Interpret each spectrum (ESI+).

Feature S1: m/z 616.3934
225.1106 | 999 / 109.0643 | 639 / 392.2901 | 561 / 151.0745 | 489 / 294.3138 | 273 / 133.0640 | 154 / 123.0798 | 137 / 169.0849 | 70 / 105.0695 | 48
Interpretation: Best ion formula, uncertain: C32H59NO8P+. Observed at 24.8 min.
Assigned peaks: 105.0695 = C8H9+; 109.0643 = C7H9O+; 123.0798 = C8H11O+; 133.0640 = C9H9O+; 151.0745 = C9H11O2+; 169.0849 = C9H13O3+; 225.1106 = C12H17O4+; 294.3138 = C20H40N+; 392.2901 = C20H43NO4P+

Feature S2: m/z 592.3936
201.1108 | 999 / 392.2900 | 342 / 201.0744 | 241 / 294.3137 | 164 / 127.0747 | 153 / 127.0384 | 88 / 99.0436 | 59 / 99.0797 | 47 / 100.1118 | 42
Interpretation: Best ion formula, uncertain: C30H59NO8P+. Likely class: Glycerophospholipids. (p = 0.79). Observed at 24.8 min.
Assigned peaks: 99.0436 = C5H7O2+; 99.0797 = C6H11O+; 100.1118 = C6H14N+; 127.0384 = C6H7O3+; 127.0747 = C7H11O2+; 201.0744 = C9H13O5+; 201.1108 = C10H17O4+; 294.3137 = C20H40N+; 392.2900 = C20H43NO4P+

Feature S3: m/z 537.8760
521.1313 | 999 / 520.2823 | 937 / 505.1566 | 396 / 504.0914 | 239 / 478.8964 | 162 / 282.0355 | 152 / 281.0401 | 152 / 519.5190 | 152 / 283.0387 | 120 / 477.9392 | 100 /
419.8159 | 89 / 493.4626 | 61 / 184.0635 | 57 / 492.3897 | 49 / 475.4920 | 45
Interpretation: Reads as inorganic or metal-containing ion. A better scan would help confirm this. (p = 0.78). Observed at 25.0 min.

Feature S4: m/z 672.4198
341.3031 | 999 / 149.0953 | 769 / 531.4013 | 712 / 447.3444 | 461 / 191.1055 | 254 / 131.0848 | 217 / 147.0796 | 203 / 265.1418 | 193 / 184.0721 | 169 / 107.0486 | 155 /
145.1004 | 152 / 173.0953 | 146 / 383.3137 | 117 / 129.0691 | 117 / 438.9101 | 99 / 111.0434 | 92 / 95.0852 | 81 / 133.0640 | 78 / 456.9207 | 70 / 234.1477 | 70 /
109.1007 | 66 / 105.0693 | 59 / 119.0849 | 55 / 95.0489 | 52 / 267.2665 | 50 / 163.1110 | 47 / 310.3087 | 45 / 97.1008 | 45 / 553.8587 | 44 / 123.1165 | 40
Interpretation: Precursor loses C2H8NO4P to 531.4013. Small ions: 149.0953 C10H13O+, 145.1004 C11H13+, 131.0848 C10H11+, 129.0691 C10H9+, 119.0849 C9H11+, 111.0434 C6H7O2+, 109.1007 C8H13+, 107.0486 C7H7O+, 105.0693 C8H9+, 95.0852 C7H11+, 95.0489 C6H7O+. Tentative formulas, best first: C35H63NO9P+ 0.41. Observed at 25.1 min.

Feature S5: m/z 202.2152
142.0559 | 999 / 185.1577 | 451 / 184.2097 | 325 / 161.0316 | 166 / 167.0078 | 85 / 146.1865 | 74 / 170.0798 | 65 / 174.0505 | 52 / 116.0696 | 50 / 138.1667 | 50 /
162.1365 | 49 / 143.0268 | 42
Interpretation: Best ion formula, uncertain: C12H28NO+. Some main peaks are unassigned, so the spectrum may be mixed. Observed at 25.4 min.

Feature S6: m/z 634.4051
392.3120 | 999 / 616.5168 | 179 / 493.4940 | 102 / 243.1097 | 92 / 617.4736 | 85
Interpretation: Tentative formulas, best first: C39H56NO6+ 0.16. Observed at 25.4 min.

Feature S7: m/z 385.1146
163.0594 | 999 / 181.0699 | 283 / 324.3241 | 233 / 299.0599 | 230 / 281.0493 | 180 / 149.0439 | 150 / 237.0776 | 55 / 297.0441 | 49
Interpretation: Small ions: 163.0594 C6H11O5+, 149.0439 C5H9O5+. Observed at 25.8 min.

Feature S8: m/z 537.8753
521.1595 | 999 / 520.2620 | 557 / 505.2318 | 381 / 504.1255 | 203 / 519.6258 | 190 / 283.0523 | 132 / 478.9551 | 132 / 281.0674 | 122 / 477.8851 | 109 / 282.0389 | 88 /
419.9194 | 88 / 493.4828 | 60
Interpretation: Reads as inorganic or metal-containing ion. A better scan would help confirm this. (p = 0.78). Observed at 26.1 min.

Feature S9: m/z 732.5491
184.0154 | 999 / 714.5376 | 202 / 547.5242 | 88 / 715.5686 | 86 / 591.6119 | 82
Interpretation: Best ion formula, uncertain: C40H79NO8P+. (p = 0.56). Observed at 26.2 min.
Assigned peaks: 184.0154 = C7H7NO3P+; 714.5376 = C40H77NO7P+

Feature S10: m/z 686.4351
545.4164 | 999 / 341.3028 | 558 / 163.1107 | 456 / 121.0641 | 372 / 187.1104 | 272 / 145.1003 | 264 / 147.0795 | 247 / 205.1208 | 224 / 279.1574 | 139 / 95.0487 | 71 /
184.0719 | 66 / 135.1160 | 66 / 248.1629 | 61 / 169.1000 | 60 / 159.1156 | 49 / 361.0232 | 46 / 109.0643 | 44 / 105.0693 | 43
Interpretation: Precursor loses C2H8NO4P to 545.4164. Small ions: 169.1000 C13H13+, 163.1107 C11H15O+, 145.1003 C11H13+, 135.1160 C10H15+, 121.0641 C8H9O+, 95.0487 C6H7O+. Tentative formulas, best first: C35H64N3O8S+ 0.09. Observed at 26.2 min.

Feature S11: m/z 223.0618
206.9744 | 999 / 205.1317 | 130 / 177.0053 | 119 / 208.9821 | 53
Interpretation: Reads as siloxane background ion. A better scan would help confirm this. (p = 0.93). Observed at 27.0 min.

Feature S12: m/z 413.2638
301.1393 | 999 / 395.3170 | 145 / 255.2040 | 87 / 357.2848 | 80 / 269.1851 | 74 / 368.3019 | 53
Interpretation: Best ion formula, uncertain: C24H38NaO4+. Likely class: Benzene and substituted derivatives. (p = 0.66). Observed at 27.7 min.
Possible structures for C24H38O4 [M+Na]+ (probability): Diisooctyl phthalate, CC(C)CCCCCOC(=O)c1ccccc1C(=O)OCCCCCC(C)C (0.05); Dioctyl Phthalate, CCCCCCCCOC(=O)c1ccccc1C(=O)OCCCCCCCC (0.05); something else (0.90)
Assigned peaks: 269.1851 = C17H26NaO+; 301.1393 = C16H22NaO4+

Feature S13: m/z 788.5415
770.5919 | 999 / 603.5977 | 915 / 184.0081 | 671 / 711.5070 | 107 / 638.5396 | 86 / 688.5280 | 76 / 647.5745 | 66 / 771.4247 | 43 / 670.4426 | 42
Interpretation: Best ion formula, uncertain: C42H79NO10P+. A better scan would help confirm this. Observed at 28.1 min.

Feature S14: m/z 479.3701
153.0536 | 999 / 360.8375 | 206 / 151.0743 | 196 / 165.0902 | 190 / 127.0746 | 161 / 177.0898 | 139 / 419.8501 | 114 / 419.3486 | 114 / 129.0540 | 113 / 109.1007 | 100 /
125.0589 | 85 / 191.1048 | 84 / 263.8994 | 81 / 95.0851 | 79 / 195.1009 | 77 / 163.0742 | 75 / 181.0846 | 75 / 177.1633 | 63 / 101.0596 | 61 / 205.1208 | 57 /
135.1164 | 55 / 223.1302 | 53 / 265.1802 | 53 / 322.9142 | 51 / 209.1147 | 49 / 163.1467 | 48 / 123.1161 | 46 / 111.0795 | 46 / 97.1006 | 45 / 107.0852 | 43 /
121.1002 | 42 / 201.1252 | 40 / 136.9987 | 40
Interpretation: Best ion formula, uncertain: C29H51O5+. (p = 0.83). Observed at 28.6 min.
Assigned peaks: 95.0851 = C7H11+; 97.1006 = C7H13+; 101.0596 = C5H9O2+; 107.0852 = C8H11+; 109.1007 = C8H13+; 111.0795 = C7H11O+; 121.1002 = C9H13+; 123.1161 = C9H15+; 125.0589 = C7H9O2+; 127.0746 = C7H11O2+; 129.0540 = C6H9O3+; 135.1164 = C10H15+; 151.0743 = C9H11O2+; 153.0536 = C8H9O3+; 163.0742 = C10H11O2+; 163.1467 = C12H19+; 165.0902 = C10H13O2+; 177.0898 = C11H13O2+; 177.1633 = C13H21+; 181.0846 = C10H13O3+; 191.1048 = C12H15O2+; 195.1009 = C11H15O3+; 205.1208 = C13H17O2+; 419.3486 = C27H47O3+

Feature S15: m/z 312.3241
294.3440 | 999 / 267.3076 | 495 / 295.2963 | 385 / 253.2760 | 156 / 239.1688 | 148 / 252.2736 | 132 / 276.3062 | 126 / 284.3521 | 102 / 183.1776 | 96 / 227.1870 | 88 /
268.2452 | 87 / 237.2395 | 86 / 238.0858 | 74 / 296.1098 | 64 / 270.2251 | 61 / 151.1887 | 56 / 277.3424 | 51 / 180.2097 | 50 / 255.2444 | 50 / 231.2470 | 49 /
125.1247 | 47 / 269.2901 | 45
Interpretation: Best ion formula, uncertain: C20H42NO+. Observed at 28.7 min.

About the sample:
Sample origin: Mus musculus
Mass spectrometer: LTQ Orbitrap Velos Pro
Material: lung
Method: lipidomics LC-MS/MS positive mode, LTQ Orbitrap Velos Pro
Time: 7 days
Study: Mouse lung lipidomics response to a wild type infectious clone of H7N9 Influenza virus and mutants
Keywords: omics, lipidomics, H7N9
Repository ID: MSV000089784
